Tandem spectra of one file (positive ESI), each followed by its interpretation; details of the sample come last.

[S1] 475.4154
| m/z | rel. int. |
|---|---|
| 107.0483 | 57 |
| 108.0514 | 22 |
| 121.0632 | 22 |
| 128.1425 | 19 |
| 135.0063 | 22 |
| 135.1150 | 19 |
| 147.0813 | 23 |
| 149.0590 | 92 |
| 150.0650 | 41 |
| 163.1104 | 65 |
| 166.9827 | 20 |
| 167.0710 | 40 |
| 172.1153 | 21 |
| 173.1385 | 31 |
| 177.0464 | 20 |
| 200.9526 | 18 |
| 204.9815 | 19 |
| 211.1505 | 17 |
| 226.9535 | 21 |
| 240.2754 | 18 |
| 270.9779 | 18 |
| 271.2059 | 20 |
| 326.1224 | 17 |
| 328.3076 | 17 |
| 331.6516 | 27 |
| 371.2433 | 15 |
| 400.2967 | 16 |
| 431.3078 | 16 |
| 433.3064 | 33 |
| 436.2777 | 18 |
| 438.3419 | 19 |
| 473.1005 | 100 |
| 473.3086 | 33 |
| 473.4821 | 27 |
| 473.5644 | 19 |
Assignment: Best ion formula, uncertain: C31H55O3+. Observed at 12.5 min.

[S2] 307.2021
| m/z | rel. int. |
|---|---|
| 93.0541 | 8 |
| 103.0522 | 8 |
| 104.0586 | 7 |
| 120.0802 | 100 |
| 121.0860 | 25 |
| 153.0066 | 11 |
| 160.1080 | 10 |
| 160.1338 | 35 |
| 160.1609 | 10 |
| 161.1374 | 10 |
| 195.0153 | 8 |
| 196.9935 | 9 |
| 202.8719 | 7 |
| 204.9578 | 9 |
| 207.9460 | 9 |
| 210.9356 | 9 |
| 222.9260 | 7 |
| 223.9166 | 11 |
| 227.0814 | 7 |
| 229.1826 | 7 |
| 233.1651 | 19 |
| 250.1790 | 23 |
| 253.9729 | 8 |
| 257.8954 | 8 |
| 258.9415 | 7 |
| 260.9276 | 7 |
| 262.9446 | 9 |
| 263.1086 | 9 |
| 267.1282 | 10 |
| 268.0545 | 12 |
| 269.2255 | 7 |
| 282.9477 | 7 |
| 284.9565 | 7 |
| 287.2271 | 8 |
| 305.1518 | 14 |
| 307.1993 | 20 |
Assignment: Ion C17H27N2O3+, likely [M+H]+ of C17H26N2O3; structure open. Likely class: Carboxylic acids and derivatives. Observed at 5.1 min.
Fragment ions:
307.1993: C17H27N2O3+ (precursor)
250.1790: C15H24NO2+ (loss of C2H3NO)
233.1651: C14H21N2O+ (loss of C3H6O2)
160.1338: C8H18NO2+ (loss of C9H9NO)
120.0802: C8H10N+ (loss of C9H17NO3)
103.0522: C8H7+
93.0541: C3H9O3+

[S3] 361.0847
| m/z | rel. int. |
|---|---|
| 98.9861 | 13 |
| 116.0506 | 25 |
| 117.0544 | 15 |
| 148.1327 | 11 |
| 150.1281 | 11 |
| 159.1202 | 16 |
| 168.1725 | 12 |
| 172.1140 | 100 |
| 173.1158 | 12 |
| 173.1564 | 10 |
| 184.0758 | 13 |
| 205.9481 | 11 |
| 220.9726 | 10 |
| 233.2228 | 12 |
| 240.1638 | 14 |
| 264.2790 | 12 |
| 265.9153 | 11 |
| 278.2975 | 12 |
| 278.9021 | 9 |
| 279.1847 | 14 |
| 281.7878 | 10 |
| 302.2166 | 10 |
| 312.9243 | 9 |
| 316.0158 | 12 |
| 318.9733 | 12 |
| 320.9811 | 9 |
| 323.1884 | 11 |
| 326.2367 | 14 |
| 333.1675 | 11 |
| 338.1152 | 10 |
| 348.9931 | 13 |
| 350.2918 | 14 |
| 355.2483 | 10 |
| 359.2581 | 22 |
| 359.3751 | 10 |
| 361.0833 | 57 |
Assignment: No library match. No confident formula. Fragments with one fitting formula: 150.1281 C10H16N+, 148.1327 C7H18NO2+. Observed at 10.9 min.

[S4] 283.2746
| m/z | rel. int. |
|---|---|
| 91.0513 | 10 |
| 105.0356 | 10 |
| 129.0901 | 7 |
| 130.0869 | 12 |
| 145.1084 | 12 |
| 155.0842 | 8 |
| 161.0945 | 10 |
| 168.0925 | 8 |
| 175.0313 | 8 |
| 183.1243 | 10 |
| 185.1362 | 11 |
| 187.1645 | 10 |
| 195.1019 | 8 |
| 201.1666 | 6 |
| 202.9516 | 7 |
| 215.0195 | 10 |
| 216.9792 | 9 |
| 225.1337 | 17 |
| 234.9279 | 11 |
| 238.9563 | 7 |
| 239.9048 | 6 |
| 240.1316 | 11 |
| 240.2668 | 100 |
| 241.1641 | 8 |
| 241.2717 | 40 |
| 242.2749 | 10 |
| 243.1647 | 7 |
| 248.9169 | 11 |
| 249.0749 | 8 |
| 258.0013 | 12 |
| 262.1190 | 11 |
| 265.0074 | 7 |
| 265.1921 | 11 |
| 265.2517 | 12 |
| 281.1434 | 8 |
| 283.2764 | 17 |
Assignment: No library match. No confident formula. Neutral losses: HNCO to 240.2668. Observed at 10.5 min.

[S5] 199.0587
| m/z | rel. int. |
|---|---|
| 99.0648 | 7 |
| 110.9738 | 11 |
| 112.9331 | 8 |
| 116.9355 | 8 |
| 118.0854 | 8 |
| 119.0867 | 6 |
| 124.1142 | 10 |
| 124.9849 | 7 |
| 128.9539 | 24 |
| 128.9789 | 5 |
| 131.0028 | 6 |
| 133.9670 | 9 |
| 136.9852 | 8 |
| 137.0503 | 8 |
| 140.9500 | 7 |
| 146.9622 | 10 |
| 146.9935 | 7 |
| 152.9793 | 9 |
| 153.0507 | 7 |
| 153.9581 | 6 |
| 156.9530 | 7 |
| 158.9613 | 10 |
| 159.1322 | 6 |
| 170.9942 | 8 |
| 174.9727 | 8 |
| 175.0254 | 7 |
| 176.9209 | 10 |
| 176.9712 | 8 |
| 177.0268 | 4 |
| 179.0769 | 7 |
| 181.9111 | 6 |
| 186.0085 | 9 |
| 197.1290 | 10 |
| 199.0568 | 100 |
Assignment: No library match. No confident formula. Neutral losses: CH2O2 to 153.0507. Observed at 1.5 min.

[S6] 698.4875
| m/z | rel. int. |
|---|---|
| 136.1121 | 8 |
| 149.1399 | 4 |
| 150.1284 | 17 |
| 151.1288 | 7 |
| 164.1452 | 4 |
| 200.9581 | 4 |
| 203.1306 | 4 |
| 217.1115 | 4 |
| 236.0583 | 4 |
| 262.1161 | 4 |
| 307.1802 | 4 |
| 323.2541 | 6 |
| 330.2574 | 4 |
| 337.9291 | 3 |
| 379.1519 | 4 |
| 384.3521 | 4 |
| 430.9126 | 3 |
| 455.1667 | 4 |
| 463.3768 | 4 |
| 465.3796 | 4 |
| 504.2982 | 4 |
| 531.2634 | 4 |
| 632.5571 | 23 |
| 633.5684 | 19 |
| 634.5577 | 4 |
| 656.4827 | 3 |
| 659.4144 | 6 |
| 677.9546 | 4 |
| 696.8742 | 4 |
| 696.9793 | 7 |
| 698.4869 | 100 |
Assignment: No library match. No confident formula. Fragments with one fitting formula: 150.1284 C10H16N+, 149.1399 C5H17N4O+. Observed at 14.2 min.

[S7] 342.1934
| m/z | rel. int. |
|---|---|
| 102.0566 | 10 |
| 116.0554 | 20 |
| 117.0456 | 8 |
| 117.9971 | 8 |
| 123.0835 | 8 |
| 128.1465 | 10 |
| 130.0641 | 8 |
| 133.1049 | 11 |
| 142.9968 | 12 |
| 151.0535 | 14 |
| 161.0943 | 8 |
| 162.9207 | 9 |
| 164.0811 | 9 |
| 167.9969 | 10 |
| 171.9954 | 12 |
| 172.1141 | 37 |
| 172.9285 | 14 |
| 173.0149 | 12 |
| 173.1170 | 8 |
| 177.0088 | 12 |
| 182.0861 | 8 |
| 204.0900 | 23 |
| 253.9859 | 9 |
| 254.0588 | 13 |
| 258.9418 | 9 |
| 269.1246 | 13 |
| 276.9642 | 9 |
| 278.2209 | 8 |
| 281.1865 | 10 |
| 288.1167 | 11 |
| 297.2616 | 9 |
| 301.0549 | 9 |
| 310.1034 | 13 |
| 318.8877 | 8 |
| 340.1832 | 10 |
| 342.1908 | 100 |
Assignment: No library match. No confident formula. Fragments with one fitting formula: 142.9968 C5H3O5+, 102.0566 C4H8NO2+. Observed at 7.4 min.

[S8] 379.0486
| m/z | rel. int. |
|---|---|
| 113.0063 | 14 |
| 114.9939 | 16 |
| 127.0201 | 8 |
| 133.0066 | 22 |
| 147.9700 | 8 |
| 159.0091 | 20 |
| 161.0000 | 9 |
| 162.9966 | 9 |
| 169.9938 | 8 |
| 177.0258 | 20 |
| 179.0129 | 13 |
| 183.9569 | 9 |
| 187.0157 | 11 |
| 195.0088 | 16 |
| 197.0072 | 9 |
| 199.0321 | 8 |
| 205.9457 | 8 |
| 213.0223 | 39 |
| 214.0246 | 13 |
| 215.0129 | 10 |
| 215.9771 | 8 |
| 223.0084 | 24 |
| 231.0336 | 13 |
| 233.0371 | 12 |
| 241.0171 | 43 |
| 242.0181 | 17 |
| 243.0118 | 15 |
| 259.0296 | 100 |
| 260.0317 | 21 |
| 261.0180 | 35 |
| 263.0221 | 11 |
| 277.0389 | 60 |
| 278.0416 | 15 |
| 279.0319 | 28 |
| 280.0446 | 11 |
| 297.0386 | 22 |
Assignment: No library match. Tentative formulas, best first: C9H19N2O10S2+ 0.13. Observed at 0.5 min.

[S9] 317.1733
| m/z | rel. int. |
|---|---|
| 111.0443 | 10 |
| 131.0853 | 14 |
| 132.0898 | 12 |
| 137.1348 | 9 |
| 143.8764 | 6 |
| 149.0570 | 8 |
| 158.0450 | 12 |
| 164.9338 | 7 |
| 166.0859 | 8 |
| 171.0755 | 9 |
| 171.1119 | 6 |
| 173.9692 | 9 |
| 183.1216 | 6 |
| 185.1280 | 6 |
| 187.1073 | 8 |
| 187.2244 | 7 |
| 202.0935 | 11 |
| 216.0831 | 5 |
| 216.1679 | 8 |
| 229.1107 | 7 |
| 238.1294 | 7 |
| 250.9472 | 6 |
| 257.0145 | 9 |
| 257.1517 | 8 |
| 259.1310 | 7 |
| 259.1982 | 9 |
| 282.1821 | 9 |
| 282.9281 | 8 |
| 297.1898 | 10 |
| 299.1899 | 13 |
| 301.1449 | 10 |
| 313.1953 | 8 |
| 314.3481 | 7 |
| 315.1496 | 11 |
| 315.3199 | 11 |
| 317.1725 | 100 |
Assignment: Best ion formula, uncertain: C17H26NaO4+. This ion alone may not settle the call. Observed at 8.9 min.

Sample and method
Source: Actinomyces odontolyticus
Mass spectrometer: maXis
Material: biofilm extract
Dataset: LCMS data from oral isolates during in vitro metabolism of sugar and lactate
